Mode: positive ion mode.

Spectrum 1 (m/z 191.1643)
57.0707=21 [C4H9+] 59.0500=100 [C3H7O+] 60.0533=3 91.8879=4 93.0704=5 [C7H9+ loss of C3H14O3]
100.0249=4 105.9633=3 107.0859=5 [C8H11+ loss of C2H12O3] 110.0092=5 119.0859=4
128.0195=38 129.0201=2 133.1013=10 135.1169=25 146.0296=2
151.0353=2 167.9772=4 175.1484=12
C10H23O3+; most likely C10H22O3 as [M+H]+. No structure assigned. Class: Organooxygen compounds. RT 219 s.
Possible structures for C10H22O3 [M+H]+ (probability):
- 1-(1-butoxypropan-2-yloxy)propan-2-ol, CCCCOCC(C)OCC(C)O (17%)
- not listed (83%)

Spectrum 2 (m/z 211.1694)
67.0550=11 [C5H7+] 71.0499=11 [C4H7O+] 81.0705=21 [C6H9+] 83.0861=8 [C6H11+] 93.0704=19 [C7H9+]
95.0860=14 [C7H11+] 99.0445=40 [C5H7O2+] 105.0339=58 107.0859=16 [C8H11+] 119.0858=11
133.1013=21 [C10H13+ loss of C3H10O2] 135.1170=52 [C10H15+ loss of C3H8O2] 149.0598=100 149.1326=14 [C11H17+ loss of C2H6O2] 150.0631=13
159.1169=8 [C12H15+ loss of CH8O2] 175.1482=25 [C13H19+ loss of 2 H2O] 195.1381=8 [C12H19O2+ loss of CH4]
C13H23O2+; most likely C13H22O2 as [M+H]+. No structure assigned. RT 220 s.

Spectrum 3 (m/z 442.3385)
54.9122=3 57.0344=5 [C3H5O+] 59.0500=100 [C3H7O+] 60.0534=4 99.0810=3
105.0318=3 109.1014=4 115.0270=3 116.0394=3 117.0913=45 [C6H13O2+]
135.0804=3 175.1330=15 [C9H19O3+] 233.1748=5 [C12H25O4+] 360.8520=4 425.3134=4 [C21H45O8+ loss of NH3]
Likely PPG (7), CC(O)COC(C)COC(C)COC(C)COC(C)COC(C)COC(C)CO (C21H44O8, [M+NH4]+). RT 222 s.
Possible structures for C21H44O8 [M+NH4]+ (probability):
- PPG (7), CC(O)COC(C)COC(C)COC(C)COC(C)COC(C)COC(C)CO (85%)
- CC(O)COCC(C)OCC(C)OCC(C)OCC(C)OCC(C)OCC(C)O (3%)
- not listed (12%)

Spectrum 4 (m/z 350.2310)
90.9772=7 91.0547=3 [C7H7+] 95.0860=4 [C7H11+] 99.0809=3 [C6H11O+] 107.0858=5 [C8H11+]
109.1015=3 [C8H13+] 113.0965=5 [C7H13O+] 121.1014=4 [C9H13+] 147.1171=3 [C11H15+] 183.1015=4 [C10H15O3+]
194.1151=6 [C9H17NNaO2+] 209.1173=4 [C12H17O3+] 250.1409=14 283.0894=8 291.1201=5
293.1735=3 [C15H26NaO4+ loss of C3H7N] 333.2036=3 350.2302=100 [C18H33NNaO4+ precursor]
Ion formula probably C18H33NNaO4+. This scan alone may not settle the call. RT 222 s.

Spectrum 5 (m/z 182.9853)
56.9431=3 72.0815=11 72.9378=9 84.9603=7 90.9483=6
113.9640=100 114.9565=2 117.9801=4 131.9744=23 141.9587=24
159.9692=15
Likely inorganic or metal-containing ion. RT 223 s.

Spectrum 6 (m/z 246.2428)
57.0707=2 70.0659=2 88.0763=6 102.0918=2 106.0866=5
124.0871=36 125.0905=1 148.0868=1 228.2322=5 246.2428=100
Ion formula C14H32NO2+; adduct and structure open. RT 224 s.

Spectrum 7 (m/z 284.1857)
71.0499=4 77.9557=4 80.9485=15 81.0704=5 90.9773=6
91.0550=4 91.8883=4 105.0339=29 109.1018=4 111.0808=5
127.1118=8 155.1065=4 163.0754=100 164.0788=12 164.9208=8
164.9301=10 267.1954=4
C15H26NO4+; most likely C15H22O4 as [M+NH4]+. No structure assigned. Much of the strong signal is not assigned to this ion. RT 224 s.

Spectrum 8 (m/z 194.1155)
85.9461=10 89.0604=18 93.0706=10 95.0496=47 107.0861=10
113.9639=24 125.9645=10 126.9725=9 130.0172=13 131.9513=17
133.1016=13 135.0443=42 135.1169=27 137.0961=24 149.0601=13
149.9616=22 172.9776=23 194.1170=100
Likely inorganic or metal-containing ion. This scan alone may not settle the call. RT 224 s.

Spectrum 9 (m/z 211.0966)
67.0550=5 [C5H7+] 80.9484=6 81.0705=4 [C6H9+] 83.0222=5 85.0654=5 [C5H9O+]
88.0763=4 88.9530=3 93.0705=4 [C7H9+] 99.0446=5 [C5H7O2+] 105.0339=61 [C7H5O+ benzoyl]
106.0373=4 107.0859=4 [C8H11+] 133.1014=5 [C10H13+ loss of CH2O4] 135.1169=4 149.0598=100 [C9H9O2+ loss of C2H6O2]
149.1325=5 150.0632=11 194.1153=5
Likely 2-(2-Hydroxyethoxy)ethyl benzoate, O=C(OCCOCCO)c1ccccc1 (C11H14O4, [M+H]+). RT 227 s.
Possible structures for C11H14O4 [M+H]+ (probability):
- 2-(2-Hydroxyethoxy)ethyl benzoate, O=C(OCCOCCO)c1ccccc1 (72%)
- not listed (28%)

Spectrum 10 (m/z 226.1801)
55.0551=11 [C4H7+] 67.0550=13 [C5H7+] 69.0706=14 [C5H9+] 81.0705=29 [C6H9+] 83.0861=26 [C6H11+]
90.9772=100 95.0860=25 [C7H11+] 97.1017=16 [C7H13+] 107.0859=20 [C8H11+] 109.1016=10 [C8H13+]
121.1014=15 [C9H13+] 163.1481=26 [C12H19+ loss of CH5NO2] 173.1326=13 [C13H17+ loss of 2 H2O + NH3] 180.1747=62 [C12H22N+ loss of CH2O2] 181.1587=11 [C12H21O+ loss of CH3NO]
208.1695=12 [C13H22NO+ loss of H2O] 209.1538=27 [C13H21O2+ loss of NH3] 226.1801=65 [C13H24NO2+ precursor]
Ion formula probably C13H24NO2+. RT 228 s.

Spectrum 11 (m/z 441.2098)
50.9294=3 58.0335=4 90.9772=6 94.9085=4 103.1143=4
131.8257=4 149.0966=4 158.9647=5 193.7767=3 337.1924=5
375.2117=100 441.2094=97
Ion formula C20H34NaO9+; adduct and structure open. This ion alone may not settle the call. RT 231 s.

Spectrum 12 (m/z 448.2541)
67.0550=6 [C5H7+] 81.0705=11 [C6H9+] 97.1016=12 [C7H13+] 107.0859=9 [C8H11+] 123.0806=40 [C8H11O+]
125.0963=21 [C8H13O+] 141.0910=10 [C8H13O2+] 169.0862=6 [C9H13O3+] 171.1016=9 [C9H15O3+] 187.0964=11 [C9H15O4+]
189.1123=19 [C9H17O4+] 227.1277=100 [C12H19O4+] 228.1312=13 243.1231=15 [C12H19O5+] 245.1382=21
261.1098=7 413.2164=32 414.2204=14
Ion formula probably C21H38NO9+. RT 232 s.

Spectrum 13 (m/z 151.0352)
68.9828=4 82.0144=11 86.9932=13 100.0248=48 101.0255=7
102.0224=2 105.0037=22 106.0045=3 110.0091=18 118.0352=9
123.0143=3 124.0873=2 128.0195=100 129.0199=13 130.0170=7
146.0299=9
Probably not a sample metabolite as such: magnesium adduct ion, MgC5H7N2O2+. RT 235 s.

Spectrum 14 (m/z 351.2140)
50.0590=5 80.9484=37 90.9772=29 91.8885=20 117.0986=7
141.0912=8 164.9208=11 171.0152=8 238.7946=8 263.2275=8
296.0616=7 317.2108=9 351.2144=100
Ion formula C18H32NaO5+; adduct and structure open. This ion alone may not settle the call. RT 236 s.

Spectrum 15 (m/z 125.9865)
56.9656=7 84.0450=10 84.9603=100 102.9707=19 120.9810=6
Probably not a sample metabolite as such: calcium adduct ion, CaC3H4NO2+. RT 236 s.

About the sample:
Sample origin: Homo sapiens
Acquired on: Q Exactive
Study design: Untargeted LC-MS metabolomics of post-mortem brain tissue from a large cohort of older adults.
Material: brain tissue
Title: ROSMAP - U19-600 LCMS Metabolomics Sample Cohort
